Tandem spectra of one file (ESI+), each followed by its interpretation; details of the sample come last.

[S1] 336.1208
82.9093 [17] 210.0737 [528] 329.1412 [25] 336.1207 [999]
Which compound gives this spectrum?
Tentative composition C18H19NNaO4+. (p = 0.51). RT = 164 s.
Peak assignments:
  m/z 210.0737 C8H13NNaO4+ (C10H6 lost)
  m/z 336.1207 precursor

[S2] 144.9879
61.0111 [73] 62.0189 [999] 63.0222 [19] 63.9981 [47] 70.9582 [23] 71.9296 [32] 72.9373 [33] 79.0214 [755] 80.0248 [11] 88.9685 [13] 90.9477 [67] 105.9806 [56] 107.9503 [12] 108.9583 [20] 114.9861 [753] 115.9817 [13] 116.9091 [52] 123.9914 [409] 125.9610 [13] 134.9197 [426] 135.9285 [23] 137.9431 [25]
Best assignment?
Reads as inorganic or metal-containing ion. A better scan would help confirm this. (p = 0.78). RT = 37 s

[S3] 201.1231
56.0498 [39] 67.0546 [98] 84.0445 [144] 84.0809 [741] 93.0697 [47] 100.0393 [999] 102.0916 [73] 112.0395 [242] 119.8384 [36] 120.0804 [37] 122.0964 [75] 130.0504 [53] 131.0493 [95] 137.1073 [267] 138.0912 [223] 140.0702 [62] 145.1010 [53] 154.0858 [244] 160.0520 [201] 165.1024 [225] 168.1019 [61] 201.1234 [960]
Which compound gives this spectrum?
Tentatively 1-[5-(hydroxyamino)pentyl]pyrrolidine-2,5-dione, O=C1CCC(=O)N1CCCCCNO (C9H16N2O3, [M+H]+). (p = 0.65). RT = 97 s.
Peak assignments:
  m/z 67.0546 C5H7+ (C4H10N2O3 lost)
  m/z 84.0445 C4H6NO+ (C5H11NO2 lost)
  m/z 84.0809 C5H10N+ (C4H7NO3 lost)
  m/z 93.0697 C7H9+ (C2H8N2O3 lost)
  m/z 100.0393 C4H6NO2+ (C5H11NO lost)
  m/z 102.0916 C5H12NO+ (C4H5NO2 lost)
  m/z 112.0395 C5H6NO2+ (C4H11NO lost)
  m/z 122.0964 C8H12N+ (CH5NO3 lost)
  m/z 130.0504 C5H8NO3+ (C4H9N lost)
  m/z 137.1073 C8H13N2+ (CH2O2 + H2O lost)
  m/z 138.0912 C8H12NO+ (CH5NO2 lost)
  m/z 140.0702 C7H10NO2+ (C2H7NO lost)
  m/z 154.0858 C8H12NO2+ (CH5NO lost)
  m/z 165.1024 C9H13N2O+ (2 H2O lost)
  m/z 201.1234 precursor
Structure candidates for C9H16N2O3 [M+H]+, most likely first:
  1-[5-(hydroxyamino)pentyl]pyrrolidine-2,5-dione, O=C1CCC(=O)N1CCCCCNO 0.65
  something else 0.35

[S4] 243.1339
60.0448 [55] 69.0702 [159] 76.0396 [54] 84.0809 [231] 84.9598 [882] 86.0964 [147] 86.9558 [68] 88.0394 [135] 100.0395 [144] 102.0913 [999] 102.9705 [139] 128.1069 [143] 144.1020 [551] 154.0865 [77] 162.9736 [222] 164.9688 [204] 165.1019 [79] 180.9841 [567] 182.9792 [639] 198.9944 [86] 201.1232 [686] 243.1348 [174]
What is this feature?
Neutral losses: C2H2O to 201.1232. Fragments with one fitting formula: 165.1019 C9H13N2O+, 154.0865 C8H12NO2+, 144.1020 C7H14NO2+, 128.1069 C7H14NO+, 102.0913 C5H12NO+, 100.0395 C4H6NO2+, 88.0394 C3H6NO2+, 86.0964 C5H12N+, 84.0809 C5H10N+, 76.0396 C2H6NO2+, 69.0702 C5H9+, 60.0448 C2H6NO+. RT = 82 s

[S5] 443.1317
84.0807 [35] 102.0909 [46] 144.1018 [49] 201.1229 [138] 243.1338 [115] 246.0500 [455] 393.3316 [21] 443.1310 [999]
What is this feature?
Fragments with one fitting formula: 144.1018 C7H14NO2+, 102.0909 C5H12NO+, 84.0807 C5H10N+. RT = 140 s

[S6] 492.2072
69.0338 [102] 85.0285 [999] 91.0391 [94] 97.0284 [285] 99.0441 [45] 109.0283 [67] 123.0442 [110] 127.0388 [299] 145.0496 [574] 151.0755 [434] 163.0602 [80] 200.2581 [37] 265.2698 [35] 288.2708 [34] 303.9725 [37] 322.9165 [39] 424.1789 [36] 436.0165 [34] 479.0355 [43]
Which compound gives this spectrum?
[M+NH4]+ of C21H30O12; probably C=CCc1ccc(OC2OC(COC3OC(CO)C(O)C(O)C3O)C(O)C(O)C2O)c(O)c1 or a near isomer. Likely class: Organooxygen compounds. (p = 0.82). RT = 93 s.
Peak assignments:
  m/z 69.0338 C4H5O+
  m/z 85.0285 C4H5O2+
  m/z 91.0391 C3H7O3+
  m/z 97.0284 C5H5O2+
  m/z 99.0441 C5H7O2+
  m/z 109.0283 C6H5O2+
  m/z 123.0442 C7H7O2+
  m/z 127.0388 C6H7O3+
  m/z 145.0496 C6H9O4+
  m/z 151.0755 C9H11O2+
  m/z 163.0602 C6H11O5+

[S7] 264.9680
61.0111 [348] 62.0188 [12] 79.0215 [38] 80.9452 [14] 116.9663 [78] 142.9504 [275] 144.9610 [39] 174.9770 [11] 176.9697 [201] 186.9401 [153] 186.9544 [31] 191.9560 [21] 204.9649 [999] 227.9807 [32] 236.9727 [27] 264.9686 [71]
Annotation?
Reads as inorganic or metal-containing ion. (p = 0.80). RT = 41 s

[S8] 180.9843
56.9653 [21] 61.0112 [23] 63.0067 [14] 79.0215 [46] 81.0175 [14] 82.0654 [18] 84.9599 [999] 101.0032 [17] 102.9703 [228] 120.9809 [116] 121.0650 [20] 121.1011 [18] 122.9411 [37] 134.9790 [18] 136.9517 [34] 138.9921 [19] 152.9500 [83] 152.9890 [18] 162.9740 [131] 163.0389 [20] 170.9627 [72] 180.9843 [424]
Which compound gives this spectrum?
Probably not a sample metabolite as such: calcium adduct ion, CaC3H9O4S+. (p = 0.82). RT = 64 s

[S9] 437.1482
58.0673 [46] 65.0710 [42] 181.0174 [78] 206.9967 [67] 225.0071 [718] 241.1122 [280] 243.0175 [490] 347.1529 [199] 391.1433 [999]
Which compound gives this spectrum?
Neutral losses: CH2O2 to 391.1433. Candidate ion formulas, none certain: C18H31O8P2+ (score 0.17, explains 91%). RT = 207 s

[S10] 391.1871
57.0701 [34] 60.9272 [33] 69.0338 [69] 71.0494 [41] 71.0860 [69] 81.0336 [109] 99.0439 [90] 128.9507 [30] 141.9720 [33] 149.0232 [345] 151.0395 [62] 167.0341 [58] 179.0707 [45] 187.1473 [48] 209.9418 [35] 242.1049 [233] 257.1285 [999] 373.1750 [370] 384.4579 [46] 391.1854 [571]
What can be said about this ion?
Ion C20H27N2O6+, likely [M+H]+ of C20H26N2O6; structure open. (p = 0.75). RT = 217 s.
Peak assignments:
  m/z 69.0338 C4H5O+
  m/z 71.0494 C4H7O+
  m/z 71.0860 C5H11+
  m/z 81.0336 C5H5O+
  m/z 99.0439 C5H7O2+
  m/z 149.0232 C8H5O3+
  m/z 151.0395 C8H7O3+
  m/z 167.0341 C8H7O4+
  m/z 179.0707 C10H11O3+
  m/z 187.1473 C14H19+
  m/z 242.1049 C14H14N2O2+•
  m/z 257.1285 C15H17N2O2+ (C5H10O4 lost)
  m/z 373.1750 C20H25N2O5+ (H2O lost)
  m/z 391.1854 precursor

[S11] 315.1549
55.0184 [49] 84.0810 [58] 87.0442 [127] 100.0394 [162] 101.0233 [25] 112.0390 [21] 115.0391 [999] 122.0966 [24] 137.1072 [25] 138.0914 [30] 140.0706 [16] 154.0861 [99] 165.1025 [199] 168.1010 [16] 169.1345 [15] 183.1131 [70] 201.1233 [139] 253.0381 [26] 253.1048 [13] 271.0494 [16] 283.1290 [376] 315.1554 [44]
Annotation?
Ion C14H23N2O6+, likely [M+H]+ of C14H22N2O6; structure open. (p = 0.77). RT = 100 s.
Peak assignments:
  m/z 55.0184 C3H3O+
  m/z 84.0810 C5H10N+
  m/z 87.0442 C4H7O2+
  m/z 100.0394 C4H6NO2+
  m/z 115.0391 C5H7O3+
  m/z 154.0861 C8H12NO2+ (C6H11NO4 lost)
  m/z 165.1025 C9H13N2O+ (C5H10O5 lost)
  m/z 183.1131 C9H15N2O2+ (C5H8O4 lost)
  m/z 201.1233 C9H17N2O3+ (C5H6O3 lost)
  m/z 283.1290 C13H19N2O5+ (CH4O lost)
  m/z 315.1554 precursor

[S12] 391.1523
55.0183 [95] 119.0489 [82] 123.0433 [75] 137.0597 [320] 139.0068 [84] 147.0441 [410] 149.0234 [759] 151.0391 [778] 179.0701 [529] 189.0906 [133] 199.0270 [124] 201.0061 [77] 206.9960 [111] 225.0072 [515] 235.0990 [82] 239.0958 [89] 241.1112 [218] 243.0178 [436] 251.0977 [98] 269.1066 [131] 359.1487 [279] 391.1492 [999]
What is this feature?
Fragments with one fitting formula: 55.0183 C3H3O+. RT = 206 s

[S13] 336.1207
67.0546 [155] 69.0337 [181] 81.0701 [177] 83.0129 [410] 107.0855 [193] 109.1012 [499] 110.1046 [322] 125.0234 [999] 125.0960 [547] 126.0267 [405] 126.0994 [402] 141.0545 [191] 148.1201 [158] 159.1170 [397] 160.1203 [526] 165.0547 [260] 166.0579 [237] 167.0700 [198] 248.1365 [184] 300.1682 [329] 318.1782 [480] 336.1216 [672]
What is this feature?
Likely feruloyltyramine, COc1cc(C=CC(=O)NCCc2ccc(O)cc2)ccc1O (C18H19NO4, [M+Na]+). Likely class: Phenols. This ion alone may not settle the call. (p = 0.86). RT = 203 s.
Peak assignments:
  m/z 67.0546 C5H7+
  m/z 69.0337 C4H5O+
  m/z 81.0701 C6H9+
  m/z 83.0129 C4H3O2+
  m/z 107.0855 C8H11+
  m/z 109.1012 C8H13+
  m/z 125.0234 C6H5O3+
  m/z 125.0960 C8H13O+
  m/z 141.0545 C7H9O3+ (C11H10NNaO lost)
  m/z 159.1170 C12H15+ (C6H4NNaO4 lost)
  m/z 165.0547 C9H9O3+ (C9H10NNaO lost)
  m/z 167.0700 C9H11O3+ (C9H8NNaO lost)
  m/z 336.1216 precursor

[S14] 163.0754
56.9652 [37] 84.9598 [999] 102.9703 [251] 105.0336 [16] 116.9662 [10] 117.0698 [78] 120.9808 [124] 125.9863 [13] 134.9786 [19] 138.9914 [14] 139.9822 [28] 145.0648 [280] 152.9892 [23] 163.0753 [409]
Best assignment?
Composition C10H11O2+; not identified further. This ion alone may not settle the call. Some main peaks are unassigned, so the spectrum may be mixed. RT = 176 s

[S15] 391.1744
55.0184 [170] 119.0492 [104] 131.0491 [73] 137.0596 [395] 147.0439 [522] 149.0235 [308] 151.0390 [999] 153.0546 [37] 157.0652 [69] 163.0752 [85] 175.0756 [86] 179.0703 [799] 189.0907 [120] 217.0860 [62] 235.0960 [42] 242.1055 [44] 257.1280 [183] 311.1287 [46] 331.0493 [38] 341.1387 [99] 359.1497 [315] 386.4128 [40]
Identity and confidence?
Candidate ion formulas, none certain: C21H27O7+ (score 0.47, explains 85%). RT = 211 s

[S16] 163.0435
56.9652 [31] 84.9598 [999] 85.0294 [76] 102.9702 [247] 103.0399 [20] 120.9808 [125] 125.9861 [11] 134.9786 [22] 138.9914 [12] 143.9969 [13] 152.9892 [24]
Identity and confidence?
Probably not a sample metabolite as such: calcium adduct ion, CaC8H11O+. (p = 0.67). RT = 34 s

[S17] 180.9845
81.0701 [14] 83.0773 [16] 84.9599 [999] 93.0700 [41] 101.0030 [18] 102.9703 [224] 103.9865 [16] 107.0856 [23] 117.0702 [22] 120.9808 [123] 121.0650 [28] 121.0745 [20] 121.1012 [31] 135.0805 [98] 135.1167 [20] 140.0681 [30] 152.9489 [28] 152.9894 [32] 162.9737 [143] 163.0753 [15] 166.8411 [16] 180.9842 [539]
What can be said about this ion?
Probably not a sample metabolite as such: calcium adduct ion, CaC3H9O4S+. (p = 0.82). RT = 118 s

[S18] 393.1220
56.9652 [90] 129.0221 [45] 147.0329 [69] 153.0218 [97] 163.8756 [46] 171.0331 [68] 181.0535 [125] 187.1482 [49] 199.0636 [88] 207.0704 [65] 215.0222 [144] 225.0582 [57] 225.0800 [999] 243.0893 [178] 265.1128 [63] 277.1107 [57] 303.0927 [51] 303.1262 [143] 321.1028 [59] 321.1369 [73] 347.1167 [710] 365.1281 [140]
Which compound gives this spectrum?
Neutral losses: CO to 365.1281, CH2O2 to 347.1167. RT = 217 s

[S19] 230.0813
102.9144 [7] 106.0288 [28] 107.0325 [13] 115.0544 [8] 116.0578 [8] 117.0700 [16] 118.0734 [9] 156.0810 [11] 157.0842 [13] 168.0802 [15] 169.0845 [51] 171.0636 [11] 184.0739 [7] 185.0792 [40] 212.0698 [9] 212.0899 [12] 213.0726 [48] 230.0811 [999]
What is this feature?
Ion C13H12NO3+, likely [M+H]+ of C13H11NO3; structure open. RT = 101 s

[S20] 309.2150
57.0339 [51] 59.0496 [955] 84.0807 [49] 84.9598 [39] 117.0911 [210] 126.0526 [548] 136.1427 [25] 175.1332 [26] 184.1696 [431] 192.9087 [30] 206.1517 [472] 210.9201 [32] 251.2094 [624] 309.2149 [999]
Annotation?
Fragments with one fitting formula: 117.0911 C6H13O2+, 84.0807 C5H10N+, 59.0496 C3H7O+, 57.0339 C3H5O+. RT = 151 s

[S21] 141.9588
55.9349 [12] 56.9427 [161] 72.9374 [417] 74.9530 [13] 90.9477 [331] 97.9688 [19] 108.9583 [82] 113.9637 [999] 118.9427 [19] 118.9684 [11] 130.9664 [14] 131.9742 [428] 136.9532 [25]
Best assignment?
Reads as inorganic or metal-containing ion. (p = 0.80). RT = 7 s

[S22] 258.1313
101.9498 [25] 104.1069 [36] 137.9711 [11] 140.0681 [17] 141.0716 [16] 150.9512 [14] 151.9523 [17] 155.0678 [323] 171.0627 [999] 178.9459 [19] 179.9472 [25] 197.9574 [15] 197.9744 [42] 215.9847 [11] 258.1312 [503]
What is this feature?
Tentative composition C10H21NNaO5+. (p = 0.63). RT = 32 s.
Peak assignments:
  m/z 155.0678 C6H12NaO3+ (C4H9NO2 lost)
  m/z 171.0627 C6H12NaO4+ (C4H9NO lost)
  m/z 258.1312 precursor

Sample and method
Mass spectrometer: Q Exactive
Preparation in this study: Natural product library plates analysed by LC-MS/MS, Q Exactive, positive ionisation mode.
Study design: A library of natural product samples arranged in multi-well plates was profiled by LC-MS/MS in positive mode on a Q Exactive for GNPS spectral library building. No treatment comparison is designed.
Method: Q Exactive, positive mode
Material: natural product library plate
Study: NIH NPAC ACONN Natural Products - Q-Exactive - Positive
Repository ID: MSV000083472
